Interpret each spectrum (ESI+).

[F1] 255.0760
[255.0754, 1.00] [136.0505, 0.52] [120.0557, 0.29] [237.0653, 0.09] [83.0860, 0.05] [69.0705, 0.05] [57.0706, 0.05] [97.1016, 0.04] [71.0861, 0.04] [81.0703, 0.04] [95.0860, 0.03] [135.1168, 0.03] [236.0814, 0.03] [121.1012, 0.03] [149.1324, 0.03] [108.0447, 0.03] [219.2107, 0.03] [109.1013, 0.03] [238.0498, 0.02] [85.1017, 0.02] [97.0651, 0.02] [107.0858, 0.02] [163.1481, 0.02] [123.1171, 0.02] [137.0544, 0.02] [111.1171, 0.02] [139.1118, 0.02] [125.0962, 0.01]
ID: Small ions: 120.0557 C6H6N3+, 108.0447 C6H6NO+, 81.0703 C6H9+, 71.0861 C5H11+, 69.0705 C5H9+, 57.0706 C4H9+. Retention 15.0 min.

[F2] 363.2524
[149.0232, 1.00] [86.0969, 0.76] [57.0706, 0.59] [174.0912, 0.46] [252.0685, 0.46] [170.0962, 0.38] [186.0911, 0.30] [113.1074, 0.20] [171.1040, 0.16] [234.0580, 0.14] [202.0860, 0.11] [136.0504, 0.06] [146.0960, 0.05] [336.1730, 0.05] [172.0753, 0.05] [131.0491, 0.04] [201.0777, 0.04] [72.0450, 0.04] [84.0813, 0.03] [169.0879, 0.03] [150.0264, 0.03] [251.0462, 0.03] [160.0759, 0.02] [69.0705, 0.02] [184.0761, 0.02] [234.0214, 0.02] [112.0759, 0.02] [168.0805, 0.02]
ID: Small ions: 170.0962 C12H12N+, 136.0504 C6H6N3O+, 113.1074 C6H13N2+, 86.0969 C5H12N+, 57.0706 C4H9+. Retention 15.0 min.

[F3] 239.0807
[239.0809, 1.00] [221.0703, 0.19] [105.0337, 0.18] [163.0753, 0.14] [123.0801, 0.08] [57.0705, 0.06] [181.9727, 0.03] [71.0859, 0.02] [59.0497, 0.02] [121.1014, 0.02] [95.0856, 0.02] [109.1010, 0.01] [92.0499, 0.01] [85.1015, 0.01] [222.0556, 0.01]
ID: Likely formula C14H10N2O2 ([M+H]+, ion C14H11N2O2+). Retention 15.0 min.

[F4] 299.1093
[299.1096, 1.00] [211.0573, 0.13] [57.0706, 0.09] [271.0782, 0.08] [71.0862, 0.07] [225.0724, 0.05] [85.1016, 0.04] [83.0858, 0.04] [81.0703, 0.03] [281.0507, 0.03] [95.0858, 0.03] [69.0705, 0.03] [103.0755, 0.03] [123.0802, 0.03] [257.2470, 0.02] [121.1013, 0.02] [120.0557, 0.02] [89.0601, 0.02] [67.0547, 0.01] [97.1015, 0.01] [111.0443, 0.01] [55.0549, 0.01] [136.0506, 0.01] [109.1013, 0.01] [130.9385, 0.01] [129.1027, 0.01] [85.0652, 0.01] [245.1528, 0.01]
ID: Tentatively Triethyl citrate, CCOC(=O)CC(O)(CC(=O)OCC)C(=O)OCC (C12H20O7, [M+Na]+). Likely class: Carboxylic acids and derivatives. (p = 0.56). Retention 15.4 min.
Fragment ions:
  55.0549: C4H7+
  57.0706: C4H9+
  67.0547: C5H7+
  69.0705: C5H9+
  71.0862: C5H11+
  81.0703: C6H9+
  83.0858: C6H11+
  85.0652: C5H9O+
  85.1016: C6H13+
  89.0601: C4H9O2+
  95.0858: C7H11+
  97.1015: C7H13+
  103.0755: C5H11O2+
  109.1013: C8H13+
  111.0443: C6H7O2+
  121.1013: C9H13+
  123.0802: C8H11O+
  211.0573: C8H12NaO5+ (loss of C4H8O2)
  299.1096: C12H20NaO7+ (precursor)
Candidates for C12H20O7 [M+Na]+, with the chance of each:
  Triethyl citrate, CCOC(=O)CC(O)(CC(=O)OCC)C(=O)OCC (56%)
  not listed (44%)

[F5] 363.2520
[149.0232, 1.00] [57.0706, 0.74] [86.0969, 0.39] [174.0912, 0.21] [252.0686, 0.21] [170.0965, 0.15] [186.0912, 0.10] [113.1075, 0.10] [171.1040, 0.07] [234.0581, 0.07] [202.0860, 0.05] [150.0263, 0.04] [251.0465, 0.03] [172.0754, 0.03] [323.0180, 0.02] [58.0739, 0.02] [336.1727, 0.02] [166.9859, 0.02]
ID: Small ions: 170.0965 C12H12N+, 113.1075 C6H13N2+, 86.0969 C5H12N+, 57.0706 C4H9+. Retention 15.5 min.

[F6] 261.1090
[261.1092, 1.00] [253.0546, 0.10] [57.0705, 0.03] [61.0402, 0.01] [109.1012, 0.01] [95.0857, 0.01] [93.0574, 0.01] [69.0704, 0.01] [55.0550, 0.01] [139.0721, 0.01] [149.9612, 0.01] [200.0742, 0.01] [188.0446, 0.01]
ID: Ion formula C13H18NaO4+; adduct and structure open. Another ion of the same compound would help confirm this. Retention 15.9 min.

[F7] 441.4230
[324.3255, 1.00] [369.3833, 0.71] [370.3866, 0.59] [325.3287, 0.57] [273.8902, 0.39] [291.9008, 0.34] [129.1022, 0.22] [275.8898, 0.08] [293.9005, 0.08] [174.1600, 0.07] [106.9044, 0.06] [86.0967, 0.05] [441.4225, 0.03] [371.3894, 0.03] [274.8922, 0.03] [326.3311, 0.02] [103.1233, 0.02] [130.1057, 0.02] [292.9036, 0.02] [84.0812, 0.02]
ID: Small ions: 174.1600 C8H20N3O+, 129.1022 C6H13N2O+. Retention 17.0 min.

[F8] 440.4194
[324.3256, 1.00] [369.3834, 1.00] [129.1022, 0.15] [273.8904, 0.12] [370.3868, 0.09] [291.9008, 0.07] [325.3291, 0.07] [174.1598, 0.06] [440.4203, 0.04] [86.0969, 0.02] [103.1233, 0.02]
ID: Tentative formulas, best first: C26H54N3O2+ (67% of fragment height). If right, neutral C26H53N3O2, [M+H]+. If C26H54N3O2+: assigned ions: 369.3834 C23H49N2O+, 324.3256 C21H42NO+, 174.1598 C8H20N3O+, 129.1022 C6H13N2O+. Retention 17.8 min.

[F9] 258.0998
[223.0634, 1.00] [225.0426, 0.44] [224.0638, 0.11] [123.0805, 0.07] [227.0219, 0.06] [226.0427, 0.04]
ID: Reads as siloxane background ion. (p = 0.95). Retention 18.2 min.

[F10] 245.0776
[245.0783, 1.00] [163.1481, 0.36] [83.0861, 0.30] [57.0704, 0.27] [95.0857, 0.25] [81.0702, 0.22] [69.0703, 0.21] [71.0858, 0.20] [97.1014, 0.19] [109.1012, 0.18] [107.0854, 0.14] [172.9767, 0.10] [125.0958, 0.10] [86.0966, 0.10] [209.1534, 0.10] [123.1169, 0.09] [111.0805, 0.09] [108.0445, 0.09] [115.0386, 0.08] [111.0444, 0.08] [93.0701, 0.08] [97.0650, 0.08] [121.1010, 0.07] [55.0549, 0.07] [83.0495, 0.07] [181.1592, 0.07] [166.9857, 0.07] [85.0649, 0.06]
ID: Small ions: 121.1010 C9H13+, 111.0805 C7H11O+, 111.0444 C6H7O2+, 109.1012 C8H13+, 108.0445 C6H6NO+, 107.0854 C8H11+, 97.0650 C6H9O+, 95.0857 C7H11+, 93.0701 C7H9+, 86.0966 C5H12N+, 85.0649 C5H9O+, 83.0861 C6H11+, 83.0495 C5H7O+, 81.0702 C6H9+, 71.0858 C5H11+, 69.0703 C5H9+, 57.0704 C4H9+, 55.0549 C4H7+. Commonly read as 86.0966 (leucine or isoleucine immonium), though other structures fit. Retention 20.2 min.

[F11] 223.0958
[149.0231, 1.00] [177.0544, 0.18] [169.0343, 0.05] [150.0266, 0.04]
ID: [M+H]+ of C12H14O4, probably Diethyl phthalate, CCOC(=O)c1ccccc1C(=O)OCC. Likely class: Benzene and substituted derivatives. (p = 0.88). Retention 22.0 min.
Fragment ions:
  149.0231: C8H5O3+ (loss of C4H10O)
  177.0544: C10H9O3+ (loss of C2H6O)
Candidates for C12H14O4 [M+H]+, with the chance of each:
  Diethyl phthalate, CCOC(=O)c1ccccc1C(=O)OCC (88%)
  3,3-diethoxy-2-benzofuran-1-one, CCOC1(OCC)OC(=O)c2ccccc21 (5%)
  not listed (7%)

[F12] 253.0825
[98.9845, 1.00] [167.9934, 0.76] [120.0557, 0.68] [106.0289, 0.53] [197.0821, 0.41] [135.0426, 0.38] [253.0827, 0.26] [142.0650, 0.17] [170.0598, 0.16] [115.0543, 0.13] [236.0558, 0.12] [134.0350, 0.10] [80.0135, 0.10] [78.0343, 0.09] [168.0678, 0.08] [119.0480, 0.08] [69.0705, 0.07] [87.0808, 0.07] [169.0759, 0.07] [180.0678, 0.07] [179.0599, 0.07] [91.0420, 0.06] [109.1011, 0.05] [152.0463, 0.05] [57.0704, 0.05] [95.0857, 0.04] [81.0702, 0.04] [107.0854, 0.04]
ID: Likely formula C12H8N6O ([M+H]+, ion C12H9N6O+). Likely class: Benzotriazoles. (p = 0.92). Retention 22.0 min.
Fragment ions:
  78.0343: C5H4N+
  80.0135: C4H2NO+
  106.0289: C6H4NO+
  120.0557: C6H6N3+
  134.0350: C6H4N3O+
  197.0821: C11H9N4+ (loss of CN2O)
  253.0827: C12H9N6O+ (precursor)
Candidates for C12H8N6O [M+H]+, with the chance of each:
  1-(benzotriazol-1-yloxy)benzotriazole, c1ccc2c(c1)nnn2On1nnc2ccccc21 (17%)
  5-(2H-benzotriazol-5-yloxy)-2H-benzotriazole, c1cc2n[nH]nc2cc1Oc1ccc2n[nH]nc2c1 (5%)
  not listed (78%)

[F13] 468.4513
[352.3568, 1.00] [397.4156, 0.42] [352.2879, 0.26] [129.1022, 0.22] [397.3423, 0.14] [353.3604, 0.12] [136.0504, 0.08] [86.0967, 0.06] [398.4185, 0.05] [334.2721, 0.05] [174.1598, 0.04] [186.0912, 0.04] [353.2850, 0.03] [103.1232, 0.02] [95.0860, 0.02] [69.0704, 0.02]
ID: Small ions: 129.1022 C6H13N2O+, 86.0967 C5H12N+. Tentative formulas, best first: C28H58N3O2+ (66% of fragment height). Retention 22.3 min.

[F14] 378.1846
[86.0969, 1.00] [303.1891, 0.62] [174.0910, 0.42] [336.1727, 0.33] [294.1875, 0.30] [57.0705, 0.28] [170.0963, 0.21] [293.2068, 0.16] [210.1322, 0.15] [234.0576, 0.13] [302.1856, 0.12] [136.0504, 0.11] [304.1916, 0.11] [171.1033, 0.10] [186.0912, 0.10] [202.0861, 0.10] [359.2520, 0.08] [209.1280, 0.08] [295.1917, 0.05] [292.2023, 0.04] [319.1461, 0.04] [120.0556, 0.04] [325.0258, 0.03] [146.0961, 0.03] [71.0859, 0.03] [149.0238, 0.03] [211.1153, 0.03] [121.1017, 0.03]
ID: Small ions: 170.0963 C12H12N+, 86.0969 C5H12N+, 57.0705 C4H9+. Commonly read as 86.0969 (leucine or isoleucine immonium), though other structures fit. Retention 22.3 min.

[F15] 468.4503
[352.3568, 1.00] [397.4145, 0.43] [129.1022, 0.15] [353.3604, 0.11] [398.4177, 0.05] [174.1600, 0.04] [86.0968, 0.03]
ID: Tentative formulas, best first: C28H58N3O2+ (79% of fragment height). If right, neutral C28H57N3O2, [M+H]+. If C28H58N3O2+: main product ions: 397.4145 C25H53N2O+, 352.3568 C23H46NO+, 129.1022 C6H13N2O+. Retention 22.8 min.

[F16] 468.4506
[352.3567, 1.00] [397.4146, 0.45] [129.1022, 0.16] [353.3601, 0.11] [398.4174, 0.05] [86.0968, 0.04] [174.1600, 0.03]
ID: Tentative formulas, best first: C28H58N3O2+ (83% of fragment height). If right, neutral C28H57N3O2, [M+H]+. If C28H58N3O2+: assigned ions: 397.4146 C25H53N2O+, 352.3567 C23H46NO+, 129.1022 C6H13N2O+. Retention 23.9 min.

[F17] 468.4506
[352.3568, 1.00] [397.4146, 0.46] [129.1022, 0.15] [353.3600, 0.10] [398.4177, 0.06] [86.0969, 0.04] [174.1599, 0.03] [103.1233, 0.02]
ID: Tentative formulas, best first: C28H58N3O2+ (82% of fragment height). If right, neutral C28H57N3O2, [M+H]+. If C28H58N3O2+: fragment formulas: 397.4146 C25H53N2O+, 352.3568 C23H46NO+, 129.1022 C6H13N2O+. Retention 24.3 min.

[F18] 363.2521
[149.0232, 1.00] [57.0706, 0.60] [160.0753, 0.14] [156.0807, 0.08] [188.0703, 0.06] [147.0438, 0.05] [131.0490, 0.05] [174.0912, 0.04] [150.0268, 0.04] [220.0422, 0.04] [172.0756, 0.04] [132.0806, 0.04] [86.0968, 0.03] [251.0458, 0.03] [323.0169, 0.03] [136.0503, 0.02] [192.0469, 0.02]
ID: Ion formula probably C22H35O4+. The call may need more than this one scan. (p = 0.54). Retention 24.7 min.
Fragment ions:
  57.0706: C4H9+
  131.0490: C9H7O+
  147.0438: C9H7O2+
  149.0232: C8H5O3+
Candidates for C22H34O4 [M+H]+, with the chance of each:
  Diisoheptyl phthalate, CC(C)CCCCOC(=O)c1ccccc1C(=O)OCCCCC(C)C (13%)
  Diheptyl phthalate, CCCCCCCOC(=O)c1ccccc1C(=O)OCCCCCCC (7%)
  not listed (80%)

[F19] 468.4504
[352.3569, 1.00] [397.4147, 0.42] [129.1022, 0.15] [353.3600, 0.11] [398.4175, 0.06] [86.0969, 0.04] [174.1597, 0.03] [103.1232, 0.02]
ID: Tentative formulas, best first: C28H58N3O2+ (77% of fragment height). If right, neutral C28H57N3O2, [M+H]+. If C28H58N3O2+: fragments: 397.4147 C25H53N2O+, 352.3569 C23H46NO+, 129.1022 C6H13N2O+. Retention 24.8 min.

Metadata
Source given for the study: environmental samples
Study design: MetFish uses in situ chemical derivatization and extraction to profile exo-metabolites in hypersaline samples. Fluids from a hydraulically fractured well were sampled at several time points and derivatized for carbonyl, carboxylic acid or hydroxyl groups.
Method: carboxylic derivatization
Data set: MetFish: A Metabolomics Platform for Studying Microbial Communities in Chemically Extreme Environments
